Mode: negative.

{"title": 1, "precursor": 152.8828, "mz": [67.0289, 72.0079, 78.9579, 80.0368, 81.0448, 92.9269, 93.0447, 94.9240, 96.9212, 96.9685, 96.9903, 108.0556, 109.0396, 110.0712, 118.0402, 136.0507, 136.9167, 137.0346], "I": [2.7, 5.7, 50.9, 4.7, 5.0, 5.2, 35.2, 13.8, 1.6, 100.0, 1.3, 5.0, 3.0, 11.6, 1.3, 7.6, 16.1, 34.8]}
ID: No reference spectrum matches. No formula scored well. Observed at 0.5 min. CE 40.

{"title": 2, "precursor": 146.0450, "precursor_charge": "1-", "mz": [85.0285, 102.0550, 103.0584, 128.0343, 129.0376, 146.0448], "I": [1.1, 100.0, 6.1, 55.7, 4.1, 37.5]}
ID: Main product ions: 128.0343 C5H6NO3-, 102.0550 C4H8NO2-. Likely glutamic acid, NC(CCC(=O)O)C(=O)O (C5H9NO4, [M-H]-). Likely class: Carboxylic acids and derivatives. Confidence 0.82. Observed at 0.5 min. CE 40.
Chance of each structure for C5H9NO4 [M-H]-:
  glutamic acid, NC(CCC(=O)O)C(=O)O: 0.82
  not listed: 0.18

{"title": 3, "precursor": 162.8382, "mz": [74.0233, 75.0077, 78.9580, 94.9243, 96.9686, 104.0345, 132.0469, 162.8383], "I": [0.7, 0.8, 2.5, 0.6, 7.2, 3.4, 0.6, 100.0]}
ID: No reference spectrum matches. No formula scored well. Observed at 0.5 min. CE 40.

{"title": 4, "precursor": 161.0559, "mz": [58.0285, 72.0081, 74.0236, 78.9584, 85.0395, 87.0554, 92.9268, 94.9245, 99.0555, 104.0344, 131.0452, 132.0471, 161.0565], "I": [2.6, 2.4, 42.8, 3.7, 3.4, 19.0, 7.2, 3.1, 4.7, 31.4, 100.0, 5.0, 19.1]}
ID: Peaks explained: 131.0452 C4H7N2O3-, 104.0344 C3H6NO3-, 87.0554 C3H7N2O-, 74.0236 C2H4NO2-. Tentatively Glycyl-serine, NCC(=O)NC(CO)C(=O)O or a related isomer (C5H10N2O4, [M-H]-). Likely class: Carboxylic acids and derivatives. Confidence 0.56. The spectrum may be mixed. Observed at 0.5 min. CE 40.
Chance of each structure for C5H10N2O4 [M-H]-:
  Glycyl-serine, NCC(=O)NC(CO)C(=O)O: 0.56
  Serylglycine, NC(CO)C(=O)NCC(=O)O: 0.08
  not listed: 0.36

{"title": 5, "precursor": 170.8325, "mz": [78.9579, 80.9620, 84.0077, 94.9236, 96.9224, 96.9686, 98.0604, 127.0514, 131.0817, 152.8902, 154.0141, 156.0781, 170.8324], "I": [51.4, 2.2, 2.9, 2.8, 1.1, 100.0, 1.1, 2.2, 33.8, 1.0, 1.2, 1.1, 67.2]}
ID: Likely inorganic or metal-containing ion. Confidence 0.80. The spectrum may be mixed. Observed at 0.5 min. CE 40.

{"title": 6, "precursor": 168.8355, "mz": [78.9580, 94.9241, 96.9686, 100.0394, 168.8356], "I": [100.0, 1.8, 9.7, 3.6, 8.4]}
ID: Likely inorganic or metal-containing ion. Confidence 0.80. The spectrum may be mixed. Observed at 0.5 min. CE 40.

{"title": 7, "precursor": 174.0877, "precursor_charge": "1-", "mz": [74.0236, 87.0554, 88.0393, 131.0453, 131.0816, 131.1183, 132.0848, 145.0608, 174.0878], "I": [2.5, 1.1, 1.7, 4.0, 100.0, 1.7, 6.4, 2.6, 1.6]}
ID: Likely Citrulline, NC(=O)NCCCC(N)C(=O)O (C6H13N3O3, [M-H]-). Likely class: Carboxylic acids and derivatives. Confidence 0.75. Observed at 0.5 min. CE 40.
Chance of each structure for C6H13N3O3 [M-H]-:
  Citrulline, NC(=O)NCCCC(N)C(=O)O: 0.75
  not listed: 0.25

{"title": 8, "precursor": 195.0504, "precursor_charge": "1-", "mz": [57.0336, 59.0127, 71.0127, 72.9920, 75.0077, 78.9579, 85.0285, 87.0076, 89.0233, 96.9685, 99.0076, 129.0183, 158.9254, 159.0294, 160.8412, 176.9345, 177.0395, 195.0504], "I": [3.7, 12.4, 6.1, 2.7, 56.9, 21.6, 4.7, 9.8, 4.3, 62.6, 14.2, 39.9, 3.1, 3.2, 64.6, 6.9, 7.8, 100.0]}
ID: Fragments: 129.0183 C5H5O4-, 99.0076 C4H3O3-, 75.0077 C2H3O3-, 59.0127 C2H3O2-. Tentatively Gluconic acid, O=C(O)C(O)C(O)C(O)C(O)CO or a related isomer (C6H12O7, [M-H]-). Observed at 0.5 min. CE 40.

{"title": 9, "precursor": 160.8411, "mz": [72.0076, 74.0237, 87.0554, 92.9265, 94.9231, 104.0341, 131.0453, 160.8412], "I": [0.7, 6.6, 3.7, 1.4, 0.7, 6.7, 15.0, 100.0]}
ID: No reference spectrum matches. No formula scored well. Observed at 0.5 min. CE 40.

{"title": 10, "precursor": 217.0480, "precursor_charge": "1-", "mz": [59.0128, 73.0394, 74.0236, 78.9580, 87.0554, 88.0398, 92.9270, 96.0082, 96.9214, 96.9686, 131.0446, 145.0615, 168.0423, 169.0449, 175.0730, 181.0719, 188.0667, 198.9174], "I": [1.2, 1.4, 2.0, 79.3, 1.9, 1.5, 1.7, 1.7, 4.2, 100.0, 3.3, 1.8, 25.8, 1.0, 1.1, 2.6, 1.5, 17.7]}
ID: Likely inorganic or metal-containing ion. Confidence 0.80. The spectrum may be mixed. Observed at 0.5 min. CE 40.

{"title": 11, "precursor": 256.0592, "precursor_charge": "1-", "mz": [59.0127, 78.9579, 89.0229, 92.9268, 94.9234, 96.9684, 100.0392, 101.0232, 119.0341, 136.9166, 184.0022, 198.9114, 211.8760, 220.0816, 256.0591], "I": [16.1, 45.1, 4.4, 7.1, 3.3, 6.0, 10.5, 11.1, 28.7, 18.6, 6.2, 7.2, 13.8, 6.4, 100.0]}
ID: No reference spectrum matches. No formula scored well. Mass differences fit HCl to 220.0816. Observed at 0.5 min. CE 40.

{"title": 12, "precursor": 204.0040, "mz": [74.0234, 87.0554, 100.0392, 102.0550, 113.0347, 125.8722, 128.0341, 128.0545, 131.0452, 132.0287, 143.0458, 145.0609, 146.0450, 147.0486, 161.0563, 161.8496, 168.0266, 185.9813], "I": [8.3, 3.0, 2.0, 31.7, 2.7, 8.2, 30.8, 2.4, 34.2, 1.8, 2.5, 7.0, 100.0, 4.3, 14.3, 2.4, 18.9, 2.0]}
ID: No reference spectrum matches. No formula scored well. Mass differences fit HCl to 168.0266. Observed at 0.5 min. CE 40.

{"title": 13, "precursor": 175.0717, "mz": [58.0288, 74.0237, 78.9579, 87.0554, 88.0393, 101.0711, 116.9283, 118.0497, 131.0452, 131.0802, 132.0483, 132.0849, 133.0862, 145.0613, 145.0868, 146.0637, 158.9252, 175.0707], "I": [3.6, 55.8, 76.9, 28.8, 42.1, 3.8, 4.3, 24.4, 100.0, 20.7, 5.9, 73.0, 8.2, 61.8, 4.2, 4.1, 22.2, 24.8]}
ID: Fragment formulas: 145.0613 C5H9N2O3-, 131.0452 C4H7N2O3-, 88.0393 C3H6NO2-, 74.0237 C2H4NO2-. Tentative composition C6H11N2O4-. Confidence 0.54. Observed at 0.5 min. CE 40.
Chance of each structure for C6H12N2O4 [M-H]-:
  Glycyl-dl-threonine, CC(O)C(NC(=O)CN)C(=O)O: 0.17
  H-Thr-Gly-OH, CC(O)C(N)C(=O)NCC(=O)O: 0.03
  not listed: 0.80

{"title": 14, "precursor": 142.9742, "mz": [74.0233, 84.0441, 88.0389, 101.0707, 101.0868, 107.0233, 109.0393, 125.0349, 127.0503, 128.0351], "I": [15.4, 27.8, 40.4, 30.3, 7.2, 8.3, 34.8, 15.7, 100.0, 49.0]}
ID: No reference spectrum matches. No formula scored well. Observed at 0.5 min. CE 40.

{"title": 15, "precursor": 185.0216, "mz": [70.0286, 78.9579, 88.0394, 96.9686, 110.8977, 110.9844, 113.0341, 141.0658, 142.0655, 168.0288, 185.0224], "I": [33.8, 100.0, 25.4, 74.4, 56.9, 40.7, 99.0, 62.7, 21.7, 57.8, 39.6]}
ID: The ion is C4H10O6P-. Another ion of the same compound would help confirm this. Observed at 0.5 min. CE 40.

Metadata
Organism or sample type: Homo sapiens
MS platform: Thermo Orbitrap Exploris 120
Method: negative ion mode, C18
Material: whole blood
Sample: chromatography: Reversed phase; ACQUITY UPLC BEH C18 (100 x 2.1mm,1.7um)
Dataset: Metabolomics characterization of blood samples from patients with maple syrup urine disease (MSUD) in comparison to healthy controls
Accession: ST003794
